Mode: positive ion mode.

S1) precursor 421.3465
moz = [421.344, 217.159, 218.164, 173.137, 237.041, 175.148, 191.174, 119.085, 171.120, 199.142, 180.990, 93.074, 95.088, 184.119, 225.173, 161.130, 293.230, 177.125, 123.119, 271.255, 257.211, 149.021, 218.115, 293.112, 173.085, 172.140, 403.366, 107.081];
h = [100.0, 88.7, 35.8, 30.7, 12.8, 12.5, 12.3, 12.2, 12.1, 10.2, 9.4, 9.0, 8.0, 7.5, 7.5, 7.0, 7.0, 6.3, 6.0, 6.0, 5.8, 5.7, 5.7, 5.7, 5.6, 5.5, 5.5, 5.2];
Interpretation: Ion formula C30H45O+; adduct and structure open. This scan alone may not settle the call. Retention time: 8.7 min.

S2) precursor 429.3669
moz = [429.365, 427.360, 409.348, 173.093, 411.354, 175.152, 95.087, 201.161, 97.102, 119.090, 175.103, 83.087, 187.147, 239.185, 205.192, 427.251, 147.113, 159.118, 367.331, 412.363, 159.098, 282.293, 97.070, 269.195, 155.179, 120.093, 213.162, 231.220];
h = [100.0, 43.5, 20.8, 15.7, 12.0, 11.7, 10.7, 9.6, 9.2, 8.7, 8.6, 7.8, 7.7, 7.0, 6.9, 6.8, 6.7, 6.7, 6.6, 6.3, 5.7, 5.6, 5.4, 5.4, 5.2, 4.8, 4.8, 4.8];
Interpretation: Fragments with one fitting formula: 155.179 C11H23+, 97.102 C7H13+, 95.087 C7H11+. No confident formula. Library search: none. Retention time: 8.7 min.

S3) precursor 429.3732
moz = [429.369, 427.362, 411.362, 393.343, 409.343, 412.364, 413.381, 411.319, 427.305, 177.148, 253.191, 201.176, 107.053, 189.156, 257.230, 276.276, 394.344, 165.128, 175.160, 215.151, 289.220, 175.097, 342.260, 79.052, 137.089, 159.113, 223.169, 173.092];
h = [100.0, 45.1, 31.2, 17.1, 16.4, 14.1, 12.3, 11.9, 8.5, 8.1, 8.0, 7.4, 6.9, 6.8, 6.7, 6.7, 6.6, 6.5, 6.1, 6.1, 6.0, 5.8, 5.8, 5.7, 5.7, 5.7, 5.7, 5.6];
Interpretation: Ion formula probably C29H49O2+. This scan alone may not settle the call. Retention time: 8.7 min.

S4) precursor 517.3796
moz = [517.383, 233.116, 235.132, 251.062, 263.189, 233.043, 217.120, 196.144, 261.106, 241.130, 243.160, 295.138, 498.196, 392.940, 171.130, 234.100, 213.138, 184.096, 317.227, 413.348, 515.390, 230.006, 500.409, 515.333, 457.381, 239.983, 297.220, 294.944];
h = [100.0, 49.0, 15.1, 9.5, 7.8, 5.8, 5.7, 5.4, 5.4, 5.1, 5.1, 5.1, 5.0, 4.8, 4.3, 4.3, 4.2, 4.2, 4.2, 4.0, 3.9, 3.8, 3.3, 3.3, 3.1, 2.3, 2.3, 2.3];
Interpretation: Likely formula C30H54O5 ([M+Na]+, ion C30H54NaO5+). This scan alone may not settle the call. Estimated probability 0.73. Retention time: 8.8 min.
Peaks:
517.383 precursor
297.220 C19H30NaO+
243.160 C13H23O4+

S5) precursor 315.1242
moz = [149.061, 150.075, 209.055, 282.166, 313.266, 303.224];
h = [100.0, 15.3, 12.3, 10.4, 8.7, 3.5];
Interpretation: [M+H]+ of C18H18O5; best candidate, uncertain: Diethylene glycol dibenzoate, O=C(OCCOCCOC(=O)c1ccccc1)c1ccccc1. This scan alone may not settle the call. Estimated probability 0.70. Retention time: 8.8 min.
Peaks:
149.061 C9H9O2+
Possible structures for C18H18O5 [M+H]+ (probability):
Diethylene glycol dibenzoate, O=C(OCCOCCOC(=O)c1ccccc1)c1ccccc1: 0.70
something else: 0.30

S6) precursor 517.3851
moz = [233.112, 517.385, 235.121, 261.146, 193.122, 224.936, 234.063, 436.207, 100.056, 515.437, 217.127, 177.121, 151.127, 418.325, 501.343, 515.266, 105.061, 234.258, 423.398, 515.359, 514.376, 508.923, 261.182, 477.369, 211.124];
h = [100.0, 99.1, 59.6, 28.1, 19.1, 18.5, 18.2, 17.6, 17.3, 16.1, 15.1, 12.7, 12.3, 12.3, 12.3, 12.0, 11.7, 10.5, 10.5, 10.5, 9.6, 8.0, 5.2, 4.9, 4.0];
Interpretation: Ion formula C30H54NaO5+; adduct and structure open. This scan alone may not settle the call. Much of the strong signal is not assigned to this ion. Retention time: 8.8 min.

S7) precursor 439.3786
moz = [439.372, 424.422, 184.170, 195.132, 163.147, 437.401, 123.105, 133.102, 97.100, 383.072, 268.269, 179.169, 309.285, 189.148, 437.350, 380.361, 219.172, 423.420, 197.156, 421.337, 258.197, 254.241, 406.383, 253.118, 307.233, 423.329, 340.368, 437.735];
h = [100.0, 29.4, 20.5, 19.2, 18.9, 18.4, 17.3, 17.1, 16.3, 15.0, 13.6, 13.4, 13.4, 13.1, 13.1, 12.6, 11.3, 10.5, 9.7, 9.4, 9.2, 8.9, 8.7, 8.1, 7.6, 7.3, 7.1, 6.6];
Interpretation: Fragments with one fitting formula: 133.102 C10H13+, 97.100 C7H13+. No confident formula. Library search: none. Retention time: 8.9 min.

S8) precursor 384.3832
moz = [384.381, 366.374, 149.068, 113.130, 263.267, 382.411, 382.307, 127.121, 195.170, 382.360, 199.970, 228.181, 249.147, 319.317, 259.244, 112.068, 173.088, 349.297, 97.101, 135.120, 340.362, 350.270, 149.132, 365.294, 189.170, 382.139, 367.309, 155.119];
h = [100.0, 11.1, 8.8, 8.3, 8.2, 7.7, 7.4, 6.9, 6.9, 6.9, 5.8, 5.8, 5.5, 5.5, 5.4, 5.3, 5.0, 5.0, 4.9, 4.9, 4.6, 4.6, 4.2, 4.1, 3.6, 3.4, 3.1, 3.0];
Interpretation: Ion formula probably C24H50NO2+. Retention time: 8.9 min.

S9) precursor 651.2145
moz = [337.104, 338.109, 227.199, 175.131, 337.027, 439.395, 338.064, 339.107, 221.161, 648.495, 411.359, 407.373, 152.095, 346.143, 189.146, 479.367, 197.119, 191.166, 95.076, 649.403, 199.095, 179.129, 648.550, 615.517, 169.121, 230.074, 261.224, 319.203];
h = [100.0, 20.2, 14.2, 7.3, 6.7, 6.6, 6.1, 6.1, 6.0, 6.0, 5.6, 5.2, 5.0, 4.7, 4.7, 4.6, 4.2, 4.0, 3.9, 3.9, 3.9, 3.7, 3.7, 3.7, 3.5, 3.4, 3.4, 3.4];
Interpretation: Ion formula C36H36NaO10+; adduct and structure open. This scan alone may not settle the call. Estimated probability 0.95. Retention time: 8.9 min.
Peaks:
197.119 C11H17O3+
191.166 C10H23O3+
175.131 C9H19O3+

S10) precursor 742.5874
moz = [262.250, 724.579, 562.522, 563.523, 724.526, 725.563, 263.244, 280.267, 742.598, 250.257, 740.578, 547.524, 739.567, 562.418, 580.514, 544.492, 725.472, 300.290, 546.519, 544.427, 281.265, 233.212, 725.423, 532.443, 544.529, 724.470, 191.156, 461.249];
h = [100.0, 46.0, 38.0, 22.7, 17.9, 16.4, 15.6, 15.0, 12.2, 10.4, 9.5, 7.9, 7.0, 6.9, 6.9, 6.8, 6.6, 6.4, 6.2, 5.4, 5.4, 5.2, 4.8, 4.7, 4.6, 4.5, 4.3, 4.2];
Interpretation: Tentatively the lipid HexCer 36:2;O3 (C42H79NO9, [M+H]+). Estimated probability 0.64. Retention time: 8.9 min.
Peaks:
725.563 C42H77O9+
724.579 C42H78NO8+
580.514 C39H66NO2+
563.523 C40H67O+
562.522 C36H68NO3+
547.524 C40H67+
544.529 C33H70NO4+
544.492 C32H66NO5+
300.290 C18H38NO2+
262.250 C18H32N+
233.212 C13H29O3+

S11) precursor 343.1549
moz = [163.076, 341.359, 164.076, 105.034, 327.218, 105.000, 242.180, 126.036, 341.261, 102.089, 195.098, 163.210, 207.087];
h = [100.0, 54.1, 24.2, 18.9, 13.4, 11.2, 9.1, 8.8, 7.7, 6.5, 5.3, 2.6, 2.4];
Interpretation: [M+H]+ of C20H22O5; a weak lead is Di(propylene glycol) dibenzoate, CC(COCC(C)OC(=O)c1ccccc1)OC(=O)c1ccccc1 or something close to it. Estimated probability 0.69. Retention time: 8.9 min.
Peaks:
163.076 C10H11O2+
105.034 C7H5O+
Possible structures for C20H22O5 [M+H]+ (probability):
Di(propylene glycol) dibenzoate, CC(COCC(C)OC(=O)c1ccccc1)OC(=O)c1ccccc1: 0.24
3-(3-benzoyloxypropoxy)propyl benzoate, O=C(OCCCOCCCOC(=O)c1ccccc1)c1ccccc1: 0.06
2-(2-benzoyloxypropoxy)propyl benzoate, CC(COC(=O)c1ccccc1)OCC(C)OC(=O)c1ccccc1: 0.06
2-(1-benzoyloxypropan-2-yloxy)propyl benzoate, CC(COC(=O)c1ccccc1)OC(C)COC(=O)c1ccccc1: 0.04
something else: 0.60

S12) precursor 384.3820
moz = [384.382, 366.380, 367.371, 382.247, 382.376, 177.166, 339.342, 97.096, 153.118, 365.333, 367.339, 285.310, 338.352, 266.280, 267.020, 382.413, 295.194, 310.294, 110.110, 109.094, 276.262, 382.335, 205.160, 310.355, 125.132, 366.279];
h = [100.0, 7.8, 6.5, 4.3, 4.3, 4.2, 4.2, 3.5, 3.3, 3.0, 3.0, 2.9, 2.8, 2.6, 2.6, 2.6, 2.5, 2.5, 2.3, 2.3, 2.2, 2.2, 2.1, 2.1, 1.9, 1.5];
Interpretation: Ion formula probably C24H50NO2+. Retention time: 9.0 min.

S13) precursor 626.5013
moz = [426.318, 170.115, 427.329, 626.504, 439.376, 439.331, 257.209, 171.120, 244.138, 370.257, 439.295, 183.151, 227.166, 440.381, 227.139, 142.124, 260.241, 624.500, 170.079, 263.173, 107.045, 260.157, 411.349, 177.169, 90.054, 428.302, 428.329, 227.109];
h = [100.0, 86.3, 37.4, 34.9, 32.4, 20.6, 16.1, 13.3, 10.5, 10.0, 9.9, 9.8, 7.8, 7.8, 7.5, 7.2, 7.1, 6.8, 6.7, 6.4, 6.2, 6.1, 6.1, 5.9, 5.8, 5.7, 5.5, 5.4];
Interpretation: Fragments with one fitting formula: 142.124 C8H16NO+, 90.054 C3H8NO2+. No confident formula. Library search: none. Retention time: 9.1 min.

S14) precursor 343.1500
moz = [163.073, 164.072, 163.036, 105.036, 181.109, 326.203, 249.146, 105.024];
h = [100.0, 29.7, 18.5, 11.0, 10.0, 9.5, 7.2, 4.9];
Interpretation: Ion formula C20H23O5+; adduct and structure open. This scan alone may not settle the call. Much of the strong signal is not assigned to this ion. Retention time: 9.1 min.

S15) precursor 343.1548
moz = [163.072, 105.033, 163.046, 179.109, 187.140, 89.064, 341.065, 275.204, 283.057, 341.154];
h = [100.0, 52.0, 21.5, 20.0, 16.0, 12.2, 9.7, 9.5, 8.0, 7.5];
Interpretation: Ion formula C20H23O5+; adduct and structure open. This scan alone may not settle the call. Much of the strong signal is not assigned to this ion. Retention time: 9.1 min.

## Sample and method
Organism: Homo sapiens
Acquired on: maXis
Method: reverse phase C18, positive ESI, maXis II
Treatment: decomposition of donor body outdoors
Clinical group: deceased
Extract: 80% methanol
Material: skin swab
Title: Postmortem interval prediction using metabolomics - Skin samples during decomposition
